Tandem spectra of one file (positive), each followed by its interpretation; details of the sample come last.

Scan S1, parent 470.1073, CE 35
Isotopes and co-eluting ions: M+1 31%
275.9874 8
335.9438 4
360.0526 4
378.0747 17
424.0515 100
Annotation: No confident formula. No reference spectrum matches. RT = 21.7 min

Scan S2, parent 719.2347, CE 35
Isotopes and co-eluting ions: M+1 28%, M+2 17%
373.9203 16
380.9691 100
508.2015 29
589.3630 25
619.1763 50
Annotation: Ranked ion formulas (unconfirmed): C26H43N2O21+ 0.66. Assuming C26H43N2O21+: main product ions: 508.2015 C21H34NO13+, 380.9691 C9H5N2O15+. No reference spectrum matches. RT = 22.1 min

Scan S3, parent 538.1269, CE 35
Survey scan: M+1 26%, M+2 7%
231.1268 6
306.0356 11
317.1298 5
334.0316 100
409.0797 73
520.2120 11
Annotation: No confident formula. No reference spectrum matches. RT = 23.6 min

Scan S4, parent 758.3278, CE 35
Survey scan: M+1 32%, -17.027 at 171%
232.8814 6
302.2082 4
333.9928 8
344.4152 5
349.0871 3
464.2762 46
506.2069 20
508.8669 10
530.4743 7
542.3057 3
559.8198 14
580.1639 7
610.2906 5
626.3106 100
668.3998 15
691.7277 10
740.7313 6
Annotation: Ranked ion formulas (unconfirmed): C41H48N3O11+ 0.11. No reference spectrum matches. RT = 23.8 min

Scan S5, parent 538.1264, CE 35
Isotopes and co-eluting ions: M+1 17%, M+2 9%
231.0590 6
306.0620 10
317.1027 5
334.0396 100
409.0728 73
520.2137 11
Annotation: Ranked ion formulas (unconfirmed): C27H25NO9P+ 0.35. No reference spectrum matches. RT = 24.0 min

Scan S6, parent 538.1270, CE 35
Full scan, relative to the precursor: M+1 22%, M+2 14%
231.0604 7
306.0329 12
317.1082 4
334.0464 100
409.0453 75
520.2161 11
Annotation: Ranked ion formulas (unconfirmed): C26H24N3O8S+ 0.17. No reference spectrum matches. RT = 24.0 min

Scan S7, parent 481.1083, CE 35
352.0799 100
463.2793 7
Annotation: Ranked ion formulas (unconfirmed): C17H23N4NaO9P+ 0.22. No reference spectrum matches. RT = 24.3 min

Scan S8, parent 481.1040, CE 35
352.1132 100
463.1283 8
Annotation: Ranked ion formulas (unconfirmed): C22H22N2NaO7S+ 0.38. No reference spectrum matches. RT = 24.8 min

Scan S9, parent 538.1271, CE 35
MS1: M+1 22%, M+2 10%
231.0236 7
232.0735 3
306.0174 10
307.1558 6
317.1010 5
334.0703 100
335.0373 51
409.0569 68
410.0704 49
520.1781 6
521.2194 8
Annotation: Ranked ion formulas (unconfirmed): C26H24N3O8S+ 0.20. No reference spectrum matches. RT = 25.2 min

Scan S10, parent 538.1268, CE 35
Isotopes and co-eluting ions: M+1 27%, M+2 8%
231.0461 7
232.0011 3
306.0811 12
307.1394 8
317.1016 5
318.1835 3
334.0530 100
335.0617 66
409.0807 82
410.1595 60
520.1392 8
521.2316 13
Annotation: No confident formula. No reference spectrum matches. RT = 25.3 min

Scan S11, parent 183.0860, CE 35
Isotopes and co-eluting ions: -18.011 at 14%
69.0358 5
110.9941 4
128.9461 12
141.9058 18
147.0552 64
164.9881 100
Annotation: Tentative composition C6H15O6+. This scan alone may not settle the call. Some main peaks are unassigned, so the spectrum may be mixed. RT = 25.9 min

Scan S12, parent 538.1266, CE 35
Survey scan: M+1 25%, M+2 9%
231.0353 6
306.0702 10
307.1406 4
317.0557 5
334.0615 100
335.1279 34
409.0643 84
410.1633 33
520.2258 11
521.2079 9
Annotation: No confident formula. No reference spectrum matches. RT = 26.1 min

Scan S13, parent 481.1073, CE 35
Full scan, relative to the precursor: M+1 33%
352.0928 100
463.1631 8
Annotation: Ranked ion formulas (unconfirmed): C17H23N4NaO9P+ 0.15. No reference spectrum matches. RT = 26.1 min

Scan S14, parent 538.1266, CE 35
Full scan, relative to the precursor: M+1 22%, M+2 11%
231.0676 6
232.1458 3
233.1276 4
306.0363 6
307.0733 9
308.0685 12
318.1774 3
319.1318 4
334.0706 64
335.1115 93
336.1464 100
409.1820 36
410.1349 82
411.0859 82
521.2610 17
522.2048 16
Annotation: No confident formula. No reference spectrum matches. RT = 26.2 min

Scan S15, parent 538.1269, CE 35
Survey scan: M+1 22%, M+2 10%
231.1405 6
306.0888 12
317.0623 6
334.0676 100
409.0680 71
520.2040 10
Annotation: Ranked ion formulas (unconfirmed): C26H24N3O8S+ 0.11. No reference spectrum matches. RT = 26.2 min

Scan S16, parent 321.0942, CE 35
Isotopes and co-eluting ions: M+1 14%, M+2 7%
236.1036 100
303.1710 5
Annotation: Ranked ion formulas (unconfirmed): C14H18NaO7+ 0.17. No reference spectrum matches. RT = 27.0 min

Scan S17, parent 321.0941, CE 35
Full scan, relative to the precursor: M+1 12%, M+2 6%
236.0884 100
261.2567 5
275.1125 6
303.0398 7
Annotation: Ranked ion formulas (unconfirmed): C14H18NaO7+ 0.14. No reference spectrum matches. RT = 27.1 min

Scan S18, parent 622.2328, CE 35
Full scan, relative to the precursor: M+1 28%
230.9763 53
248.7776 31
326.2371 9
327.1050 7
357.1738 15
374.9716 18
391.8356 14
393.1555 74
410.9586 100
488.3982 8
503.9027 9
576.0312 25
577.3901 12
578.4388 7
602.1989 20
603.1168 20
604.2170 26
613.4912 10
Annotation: Tentative composition C26H40NO16+. Some main peaks are unassigned, so the spectrum may be mixed. RT = 27.3 min

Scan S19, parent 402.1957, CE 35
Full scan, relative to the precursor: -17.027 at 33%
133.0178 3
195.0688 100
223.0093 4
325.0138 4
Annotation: No confident formula. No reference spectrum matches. RT = 27.5 min

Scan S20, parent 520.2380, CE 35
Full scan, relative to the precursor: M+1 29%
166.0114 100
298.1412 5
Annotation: Ranked ion formulas (unconfirmed): C23H38NO12+ 0.69. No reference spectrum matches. RT = 27.6 min

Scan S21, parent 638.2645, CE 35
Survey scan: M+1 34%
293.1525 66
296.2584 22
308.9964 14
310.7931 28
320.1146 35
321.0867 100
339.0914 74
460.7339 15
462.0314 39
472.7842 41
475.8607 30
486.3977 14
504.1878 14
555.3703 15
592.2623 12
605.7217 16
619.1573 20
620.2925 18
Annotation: Tentative composition C27H44NO16+. RT = 28.5 min

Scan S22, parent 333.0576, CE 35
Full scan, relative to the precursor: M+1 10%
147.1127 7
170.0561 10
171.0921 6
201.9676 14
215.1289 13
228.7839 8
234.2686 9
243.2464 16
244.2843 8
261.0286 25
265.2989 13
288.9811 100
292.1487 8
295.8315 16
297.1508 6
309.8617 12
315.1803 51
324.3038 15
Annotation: No confident formula. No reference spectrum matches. RT = 28.9 min

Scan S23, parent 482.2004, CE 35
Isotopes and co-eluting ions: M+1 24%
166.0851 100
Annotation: No confident formula. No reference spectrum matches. RT = 29.0 min

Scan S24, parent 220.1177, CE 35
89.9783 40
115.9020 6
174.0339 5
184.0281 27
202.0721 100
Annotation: Tentative composition C9H18NO5+. Some main peaks are unassigned, so the spectrum may be mixed. RT = 29.7 min

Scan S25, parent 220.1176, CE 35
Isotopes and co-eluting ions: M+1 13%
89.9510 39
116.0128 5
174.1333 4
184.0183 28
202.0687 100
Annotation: Tentative composition C9H18NO5+. This scan alone may not settle the call. Some main peaks are unassigned, so the spectrum may be mixed. RT = 29.8 min

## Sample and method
Listed for the study as a whole: Petroselinum crispum, blank sample
Instrument: LTQ-FT (Thermo Fisher Scientific)
Sample: tissue: shoot; organism: Petroselinum crispum; treatment: cultivation shelf grown; cultivar: Paramount
Data set: LC-MS analysis of parsley
